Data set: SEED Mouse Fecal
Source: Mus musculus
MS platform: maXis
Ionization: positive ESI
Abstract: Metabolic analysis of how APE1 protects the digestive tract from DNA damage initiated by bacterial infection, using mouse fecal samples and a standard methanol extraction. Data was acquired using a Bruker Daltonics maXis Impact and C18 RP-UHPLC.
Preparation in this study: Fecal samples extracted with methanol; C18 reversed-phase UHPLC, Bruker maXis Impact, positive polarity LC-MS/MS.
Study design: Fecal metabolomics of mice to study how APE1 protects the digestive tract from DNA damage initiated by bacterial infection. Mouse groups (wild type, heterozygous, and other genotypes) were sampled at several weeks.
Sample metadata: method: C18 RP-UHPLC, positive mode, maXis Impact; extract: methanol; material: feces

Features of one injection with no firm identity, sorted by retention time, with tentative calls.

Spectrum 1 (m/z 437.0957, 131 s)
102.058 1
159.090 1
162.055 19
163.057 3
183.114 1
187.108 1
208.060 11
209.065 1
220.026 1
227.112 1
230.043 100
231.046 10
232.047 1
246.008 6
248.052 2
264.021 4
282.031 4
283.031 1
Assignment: Ion formula probably C20H18N2NaO8+. (p = 0.87).
Peak formulas, by exact mass: 162.055: C9H8NO2+

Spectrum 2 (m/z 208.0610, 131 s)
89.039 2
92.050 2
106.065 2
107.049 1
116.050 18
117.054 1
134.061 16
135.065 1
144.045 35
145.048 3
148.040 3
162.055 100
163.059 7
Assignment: Ion formula C10H10NO4+; adduct and structure open. Likely class: Indoles and derivatives. This scan alone may not settle the call. (p = 0.98).
Peak formulas, by exact mass: 162.055: C9H8NO2+ (loss of CH2O2) | 144.045: C9H6NO+ (loss of CH2O2 + H2O) | 134.061: C8H8NO+ (loss of C2H2O3) | 116.050: C8H6N+ (loss of C2H4O4)

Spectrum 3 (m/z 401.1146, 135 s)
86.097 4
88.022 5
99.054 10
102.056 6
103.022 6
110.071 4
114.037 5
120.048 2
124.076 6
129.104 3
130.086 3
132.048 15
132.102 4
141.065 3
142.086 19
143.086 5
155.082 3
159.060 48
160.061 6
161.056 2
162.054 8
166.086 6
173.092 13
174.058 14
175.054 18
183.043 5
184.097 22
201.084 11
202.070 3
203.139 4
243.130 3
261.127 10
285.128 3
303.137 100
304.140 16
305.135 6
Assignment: Tentatively S-acetylphosphopantotheine, CC(=O)SCCNC(=O)CCNC(=O)C(O)C(C)(C)COP(=O)(O)O (C13H25N2O8PS, [M+H]+). Likely class: Carboxylic acids and derivatives. (p = 0.66).
Ranked candidates for C13H25N2O8PS [M+H]+: S-acetylphosphopantotheine, CC(=O)SCCNC(=O)CCNC(=O)C(O)C(C)(C)COP(=O)(O)O: 66% | something else: 34%
Peak formulas, by exact mass: 303.137: C13H23N2O4S+ (loss of H3PO4) | 203.139: C9H19N2O3+ | 184.097: C9H14NO3+ | 174.058: C7H12NO2S+ | 173.092: C7H13N2O3+ | 166.086: C9H12NO2+ | 162.054: C9H8NO2+ | 159.060: C6H11N2OS+ | 143.086: C11H11+ | 142.086: C7H12NO2+ | 132.102: C6H14NO2+ | 132.048: C5H10NOS+ | 124.076: C7H10NO+ | 114.037: C5H8NS+ | 103.022: C4H7OS+ | 102.056: C4H8NO2+ | 99.054: C4H7N2O+ | 88.022: C3H6NS+ | 86.097: C5H12N+

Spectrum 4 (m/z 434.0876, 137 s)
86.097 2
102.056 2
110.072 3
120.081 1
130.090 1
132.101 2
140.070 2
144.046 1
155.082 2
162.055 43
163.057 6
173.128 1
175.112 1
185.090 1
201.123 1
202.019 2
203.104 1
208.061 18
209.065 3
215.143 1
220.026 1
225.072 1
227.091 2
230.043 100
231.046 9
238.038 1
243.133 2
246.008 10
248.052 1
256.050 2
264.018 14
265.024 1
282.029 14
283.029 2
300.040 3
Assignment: Ranked ion formulas (unconfirmed): C15H20N3O10S+ (100% of fragment height). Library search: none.

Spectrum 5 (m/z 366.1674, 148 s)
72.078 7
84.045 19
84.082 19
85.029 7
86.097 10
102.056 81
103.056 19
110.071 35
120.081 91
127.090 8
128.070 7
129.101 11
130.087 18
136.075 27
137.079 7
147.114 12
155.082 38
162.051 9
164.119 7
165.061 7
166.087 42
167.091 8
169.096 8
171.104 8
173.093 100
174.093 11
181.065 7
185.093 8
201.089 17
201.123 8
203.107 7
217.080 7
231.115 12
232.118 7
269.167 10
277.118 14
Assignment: [M+H]+ of C17H23N3O6; a weak lead is Glu-Ala-Phe, CC(NC(=O)C(N)CCC(=O)O)C(=O)NC(Cc1ccccc1)C(=O)O or something close to it. (p = 0.52).
Ranked candidates for C17H23N3O6 [M+H]+: Glu-Ala-Phe, CC(NC(=O)C(N)CCC(=O)O)C(=O)NC(Cc1ccccc1)C(=O)O: 18% | Ala-Glu-Phe, CC(N)C(=O)NC(CCC(=O)O)C(=O)NC(Cc1ccccc1)C(=O)O: 9% | something else: 73%
Peak formulas, by exact mass: 277.118: C14H17N2O4+ (loss of C3H7NO2) | 232.118: C10H18NO5+ | 231.115: C13H15N2O2+ | 217.080: C8H13N2O5+ | 203.107: C13H15O2+ | 201.123: C9H17N2O3+ | 201.089: C8H13N2O4+ | 185.093: C8H13N2O3+ | 181.065: C13H9O+ | 174.093: C11H12NO+ | 173.093: C7H13N2O3+ | 169.096: C8H13N2O2+ | 166.087: C9H12NO2+ | 164.119: C9H14N3+ | 162.051: C4H8N3O4+ | 155.082: C7H11N2O2+ | 147.114: C6H15N2O2+ | 136.075: C8H10NO+ | 130.087: C6H12NO2+ | 129.101: C6H13N2O+ | 128.070: C6H10NO2+ | 120.081: C8H10N+ | 110.071: C5H8N3+ | 103.056: C8H7+ | 102.056: C4H8NO2+ | 86.097: C5H12N+ | 85.029: C4H5O2+ | 84.082: C5H10N+ | 84.045: C4H6NO+

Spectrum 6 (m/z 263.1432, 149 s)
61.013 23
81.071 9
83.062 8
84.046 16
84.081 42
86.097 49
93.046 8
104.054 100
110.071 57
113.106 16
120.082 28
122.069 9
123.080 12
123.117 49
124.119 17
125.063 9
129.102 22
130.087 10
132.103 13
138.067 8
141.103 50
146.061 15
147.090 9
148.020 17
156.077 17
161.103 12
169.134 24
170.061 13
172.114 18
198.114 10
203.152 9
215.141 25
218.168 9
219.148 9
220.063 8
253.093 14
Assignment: [M+H]+ of C11H22N2O3S; a weak lead is Met-Leu, CSCCC(N)C(=O)NC(CC(C)C)C(=O)O or something close to it. Likely class: Carboxylic acids and derivatives. This scan alone may not settle the call. (p = 0.55).
Ranked candidates for C11H22N2O3S [M+H]+: methionylisoleucine, CCC(C)C(NC(=O)C(N)CCSC)C(=O)O: 29% | Met-Leu, CSCCC(N)C(=O)NC(CC(C)C)C(=O)O: 3% | something else: 68%
Peak formulas, by exact mass: 215.141: C10H19N2O3+ (loss of CH4S) | 198.114: C10H16NO3+ (loss of CH7NS) | 172.114: C9H18NS+ (loss of C2H5NO3) | 169.134: C9H17N2O+ (loss of C2H6O2S) | 147.090: C9H11N2+ | 141.103: C7H13N2O+ | 132.103: C6H14NO2+ | 130.087: C6H12NO2+ | 129.102: C6H13N2O+ | 123.117: C9H15+ | 123.080: C8H11O+ | 120.082: C8H10N+ | 104.054: C4H10NS+ | 93.046: C5H5N2+ | 86.097: C5H12N+ | 84.081: C5H10N+ | 84.046: C4H6NO+ | 81.071: C6H9+

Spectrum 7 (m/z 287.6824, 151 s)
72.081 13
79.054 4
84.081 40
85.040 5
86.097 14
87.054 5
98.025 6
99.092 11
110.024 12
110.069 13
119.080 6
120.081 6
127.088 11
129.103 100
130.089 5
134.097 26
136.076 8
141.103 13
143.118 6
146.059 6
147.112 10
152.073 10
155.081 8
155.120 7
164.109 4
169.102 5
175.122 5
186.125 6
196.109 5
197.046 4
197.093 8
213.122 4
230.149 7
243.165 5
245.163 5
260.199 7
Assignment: Small ions: 86.097 C5H12N+, 85.040 C3H5N2O+, 84.081 C5H10N+, 72.081 C4H10N+. No formula scored well. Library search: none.

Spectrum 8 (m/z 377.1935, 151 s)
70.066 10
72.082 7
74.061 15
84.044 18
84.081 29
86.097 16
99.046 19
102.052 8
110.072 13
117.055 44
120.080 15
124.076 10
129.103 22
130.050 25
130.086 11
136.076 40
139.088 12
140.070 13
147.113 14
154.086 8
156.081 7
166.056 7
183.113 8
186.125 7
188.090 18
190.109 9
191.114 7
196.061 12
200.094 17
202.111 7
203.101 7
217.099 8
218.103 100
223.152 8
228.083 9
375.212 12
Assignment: Ion C16H29N2O8+, likely [M+H]+ of C16H28N2O8; structure open. This scan alone may not settle the call. (p = 0.89).
Peak formulas, by exact mass: 223.152: C10H23O5+ | 218.103: C9H16NO5+ | 203.101: C8H15N2O4+ | 196.061: C9H10NO4+ | 190.109: C8H16NO4+ | 188.090: C8H14NO4+ | 183.113: C9H15N2O2+ | 156.081: C11H10N+ | 154.086: C8H12NO2+ | 147.113: C6H15N2O2+ | 140.070: C7H10NO2+ | 139.088: C7H11N2O+ | 136.076: C8H10NO+ | 130.086: C6H12NO2+ | 130.050: C5H8NO3+ | 129.103: C6H13N2O+ | 124.076: C7H10NO+ | 120.080: C8H10N+ | 117.055: C5H9O3+ | 99.046: C5H7O2+ | 86.097: C5H12N+ | 84.081: C5H10N+ | 84.044: C4H6NO+ | 74.061: C3H8NO+ | 72.082: C4H10N+ | 70.066: C4H8N+

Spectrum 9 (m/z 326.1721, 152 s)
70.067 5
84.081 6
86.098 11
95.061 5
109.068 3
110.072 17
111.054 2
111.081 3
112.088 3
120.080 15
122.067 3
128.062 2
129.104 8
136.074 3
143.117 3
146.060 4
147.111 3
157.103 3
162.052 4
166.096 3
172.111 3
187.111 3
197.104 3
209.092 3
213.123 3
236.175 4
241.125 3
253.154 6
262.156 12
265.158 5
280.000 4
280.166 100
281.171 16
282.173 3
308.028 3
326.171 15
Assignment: Ion C15H24N3O5+, likely [M+H]+ of C15H23N3O5; structure open. Likely class: Carboxylic acids and derivatives. (p = 0.70).
Ranked candidates for C15H23N3O5 [M+H]+: O=C(O)CCCCCCCC(=O)NC(Cc1cnc[nH]1)C(=O)O (in silico): 18% | something else: 82%
Peak formulas, by exact mass: 326.171: C15H24N3O5+ precursor | 280.166: C14H22N3O3+ (loss of CH2O2) | 265.158: C14H21N2O3+ (loss of CH3NO2) | 262.156: C14H20N3O2+ (loss of CH2O2 + H2O) | 253.154: C13H21N2O3+ (loss of C2H3NO2) | 146.060: C9H8NO+ | 129.104: C6H13N2O+ | 120.080: C8H10N+ | 110.072: C5H8N3+ | 95.061: C5H7N2+ | 86.098: C5H12N+ | 84.081: C5H10N+ | 70.067: C4H8N+

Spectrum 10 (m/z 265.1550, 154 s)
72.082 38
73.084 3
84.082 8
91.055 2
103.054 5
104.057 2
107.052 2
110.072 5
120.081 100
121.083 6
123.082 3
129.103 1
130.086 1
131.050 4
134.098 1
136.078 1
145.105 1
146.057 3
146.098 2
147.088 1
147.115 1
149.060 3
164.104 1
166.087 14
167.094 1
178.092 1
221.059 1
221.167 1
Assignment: Ion C14H21N2O3+, likely [M+H]+ of C14H20N2O3; structure open. Likely class: Carboxylic acids and derivatives. (p = 0.98).
Ranked candidates for C14H20N2O3 [M+H]+: Valylphenylalanine, CC(C)C(N)C(=O)NC(Cc1ccccc1)C(=O)O: 10% | something else: 90%
Peak formulas, by exact mass: 166.087: C9H12NO2+ (loss of C5H9NO) | 131.050: C9H7O+ | 120.081: C8H10N+ | 103.054: C8H7+ | 84.082: C5H10N+ | 72.082: C4H10N+

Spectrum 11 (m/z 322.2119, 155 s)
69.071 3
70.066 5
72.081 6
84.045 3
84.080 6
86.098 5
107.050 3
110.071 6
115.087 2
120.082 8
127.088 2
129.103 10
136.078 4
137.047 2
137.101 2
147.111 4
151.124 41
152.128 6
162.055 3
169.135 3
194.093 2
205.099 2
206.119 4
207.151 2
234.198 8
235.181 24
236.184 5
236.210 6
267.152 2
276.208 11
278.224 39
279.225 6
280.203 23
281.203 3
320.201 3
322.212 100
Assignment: Ion formula probably C17H28N3O3+. This scan alone may not settle the call. (p = 0.88).
Peak formulas, by exact mass: 322.212: C17H28N3O3+ precursor | 280.203: C15H26N3O2+ (loss of C2H2O) | 278.224: C16H28N3O+ (loss of CO2) | 276.208: C16H26N3O+ (loss of CH2O2) | 236.210: C14H26N3+ (loss of C3H2O3) | 235.181: C14H23N2O+ (loss of C3H5NO2) | 234.198: C14H24N3+ (loss of C3H4O3) | 207.151: C12H19N2O+ | 206.119: C12H16NO2+ | 205.099: C11H13N2O2+ | 194.093: C9H12N3O2+ | 169.135: C9H17N2O+ | 162.055: C9H8NO2+ | 151.124: C9H15N2+ | 147.111: C6H15N2O2+ | 136.078: C8H10NO+ | 129.103: C6H13N2O+ | 127.088: C6H11N2O+ | 120.082: C8H10N+ | 115.087: C5H11N2O+ | 110.071: C5H8N3+ | 107.050: C7H7O+ | 86.098: C5H12N+ | 84.080: C5H10N+ | 84.045: C4H6NO+ | 72.081: C4H10N+ | 70.066: C4H8N+ | 69.071: C5H9+

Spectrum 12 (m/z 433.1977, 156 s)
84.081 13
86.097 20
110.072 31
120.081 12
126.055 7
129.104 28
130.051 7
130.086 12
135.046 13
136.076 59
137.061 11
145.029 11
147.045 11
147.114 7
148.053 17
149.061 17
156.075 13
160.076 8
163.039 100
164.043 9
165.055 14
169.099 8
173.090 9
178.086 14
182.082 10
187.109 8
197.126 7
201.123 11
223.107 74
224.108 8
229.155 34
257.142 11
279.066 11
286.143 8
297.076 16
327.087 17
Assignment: Small ions: 86.097 C5H12N+, 84.081 C5H10N+. No formula scored well. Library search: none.

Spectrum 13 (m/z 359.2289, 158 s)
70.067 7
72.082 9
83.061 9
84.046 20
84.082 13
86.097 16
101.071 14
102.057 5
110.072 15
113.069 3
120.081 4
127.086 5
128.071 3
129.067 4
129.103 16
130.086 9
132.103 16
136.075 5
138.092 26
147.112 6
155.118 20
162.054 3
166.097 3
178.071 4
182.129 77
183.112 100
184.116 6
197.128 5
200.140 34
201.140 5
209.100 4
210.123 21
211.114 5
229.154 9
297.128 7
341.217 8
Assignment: [M+H]+ of C16H30N4O5; a weak lead is Gln-Val-Leu, CC(C)CC(NC(=O)C(NC(=O)C(N)CCC(N)=O)C(C)C)C(=O)O or something close to it. (p = 0.52).
Ranked candidates for C16H30N4O5 [M+H]+: Gln-Val-Leu, CC(C)CC(NC(=O)C(NC(=O)C(N)CCC(N)=O)C(C)C)C(=O)O: 37% | Gln-Val-Ile, CCC(C)C(NC(=O)C(NC(=O)C(N)CCC(N)=O)C(C)C)C(=O)O: 11% | something else: 52%
Peak formulas, by exact mass: 341.217: C16H29N4O4+ (loss of H2O) | 229.154: C11H21N2O3+ | 210.123: C10H16N3O2+ | 201.140: C13H17N2+ | 200.140: C9H18N3O2+ | 197.128: C10H17N2O2+ | 183.112: C9H15N2O2+ | 182.129: C9H16N3O+ | 155.118: C8H15N2O+ | 147.112: C6H15N2O2+ | 138.092: C8H12NO+ | 136.075: C8H10NO+ | 132.103: C6H14NO2+ | 130.086: C6H12NO2+ | 129.103: C6H13N2O+ | 129.067: C5H9N2O2+ | 127.086: C6H11N2O+ | 110.072: C5H8N3+ | 102.057: C4H8NO2+ | 101.071: C4H9N2O+ | 86.097: C5H12N+ | 84.082: C5H10N+ | 84.046: C4H6NO+ | 83.061: C4H7N2+ | 72.082: C4H10N+ | 70.067: C4H8N+

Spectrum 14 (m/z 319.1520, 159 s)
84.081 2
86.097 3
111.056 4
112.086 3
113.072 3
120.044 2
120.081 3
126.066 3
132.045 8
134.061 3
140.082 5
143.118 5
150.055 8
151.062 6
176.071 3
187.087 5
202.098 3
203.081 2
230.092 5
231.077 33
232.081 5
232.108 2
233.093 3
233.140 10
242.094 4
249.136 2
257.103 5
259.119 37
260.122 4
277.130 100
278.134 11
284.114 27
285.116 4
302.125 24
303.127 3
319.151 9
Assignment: Ion formula probably C14H19N6O3+. This scan alone may not settle the call. (p = 0.75).
Peak formulas, by exact mass: 319.151: C14H19N6O3+ precursor | 302.125: C14H16N5O3+ (loss of NH3) | 284.114: C14H14N5O2+ (loss of H2O + NH3) | 277.130: C13H17N4O3+ (loss of CH2N2) | 259.119: C13H15N4O2+ (loss of CH4N2O) | 257.103: C13H13N4O2+ (loss of CH6N2O) | 233.140: C12H17N4O+ (loss of C2H2N2O2) | 231.077: C12H11N2O3+ (loss of C2H8N4) | 230.092: C12H12N3O2+ (loss of C2H7N3O) | 187.087: C11H11N2O+ | 151.062: C6H7N4O+ | 150.055: C8H8NO2+ | 143.118: C7H15N2O+ | 140.082: C6H10N3O+ | 132.045: C8H6NO+

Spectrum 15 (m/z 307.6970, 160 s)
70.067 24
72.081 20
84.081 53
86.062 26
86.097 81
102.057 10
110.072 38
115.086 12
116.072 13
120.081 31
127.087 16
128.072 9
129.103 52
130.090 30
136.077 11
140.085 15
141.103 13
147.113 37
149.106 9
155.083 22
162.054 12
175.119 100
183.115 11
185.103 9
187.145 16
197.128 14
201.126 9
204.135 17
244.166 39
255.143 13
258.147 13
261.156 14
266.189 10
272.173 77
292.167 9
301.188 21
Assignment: Small ions: 102.057 C4H8NO2+, 86.097 C5H12N+, 86.062 C4H8NO+, 84.081 C5H10N+, 72.081 C4H10N+, 70.067 C4H8N+. No formula scored well. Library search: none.

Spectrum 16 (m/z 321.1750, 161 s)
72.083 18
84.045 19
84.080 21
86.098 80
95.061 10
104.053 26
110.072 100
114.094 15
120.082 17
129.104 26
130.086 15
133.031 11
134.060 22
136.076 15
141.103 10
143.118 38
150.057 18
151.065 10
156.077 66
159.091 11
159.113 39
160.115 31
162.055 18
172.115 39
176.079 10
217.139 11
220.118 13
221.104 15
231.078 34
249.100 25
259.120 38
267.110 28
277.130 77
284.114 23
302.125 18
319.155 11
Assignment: Small ions: 95.061 C5H7N2+, 86.098 C5H12N+, 84.080 C5H10N+, 84.045 C4H6NO+, 72.083 C4H10N+. No formula scored well. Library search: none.
